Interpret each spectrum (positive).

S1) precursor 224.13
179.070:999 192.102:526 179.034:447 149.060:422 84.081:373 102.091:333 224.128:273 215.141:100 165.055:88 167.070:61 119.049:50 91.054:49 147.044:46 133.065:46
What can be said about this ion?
By mass alone: 102.091 C5H12NO+, 84.081 C5H10N+. Often a marker: 84.081 (lysine or pipecolate immonium); isomers are possible. Eluted at 178 s.

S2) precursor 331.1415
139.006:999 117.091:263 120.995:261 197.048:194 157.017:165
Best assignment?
By mass alone: 117.091 C6H13O2+. Eluted at 182 s.

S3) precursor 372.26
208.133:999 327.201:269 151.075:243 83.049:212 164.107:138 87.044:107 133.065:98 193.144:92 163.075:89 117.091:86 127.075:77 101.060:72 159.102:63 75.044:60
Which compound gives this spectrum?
By mass alone: 164.107 C10H14NO+, 159.102 C8H15O3+, 127.075 C7H11O2+, 117.091 C6H13O2+, 101.060 C5H9O2+, 87.044 C4H7O2+, 83.049 C5H7O+, 75.044 C3H7O2+. Eluted at 187 s.

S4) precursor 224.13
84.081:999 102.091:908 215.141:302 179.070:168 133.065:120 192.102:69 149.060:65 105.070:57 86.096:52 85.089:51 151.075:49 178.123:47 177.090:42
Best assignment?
By mass alone: 105.070 C8H9+, 86.096 C5H12N+, 84.081 C5H10N+. Often a marker: 84.081 (lysine or pipecolate immonium); isomers are possible. Eluted at 184 s.

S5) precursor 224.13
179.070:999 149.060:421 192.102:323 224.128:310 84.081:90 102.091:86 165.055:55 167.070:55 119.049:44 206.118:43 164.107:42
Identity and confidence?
By mass alone: 102.091 C5H12NO+, 84.081 C5H10N+. Eluted at 190 s.

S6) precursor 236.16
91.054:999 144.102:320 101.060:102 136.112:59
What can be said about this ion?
By mass alone: 144.102 C7H14NO2+, 101.060 C5H9O2+. Eluted at 180 s.

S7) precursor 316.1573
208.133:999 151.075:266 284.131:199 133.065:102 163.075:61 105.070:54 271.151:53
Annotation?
By mass alone: 105.070 C8H9+. Eluted at 178 s.

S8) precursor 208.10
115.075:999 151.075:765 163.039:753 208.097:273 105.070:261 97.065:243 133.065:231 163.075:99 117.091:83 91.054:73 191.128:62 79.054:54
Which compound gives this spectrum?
By mass alone: 117.091 C6H13O2+, 115.075 C6H11O2+. Eluted at 191 s.

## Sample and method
Source given for the study: environmental samples
Acquired on: Q Exactive
Preparation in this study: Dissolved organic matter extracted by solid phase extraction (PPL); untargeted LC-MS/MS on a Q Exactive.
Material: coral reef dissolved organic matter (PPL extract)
Setting: coral reef incubation experiment
Extract: solid phase extraction PPL
Data set: Coral reef DOM - REACTOME Hawaii 2017
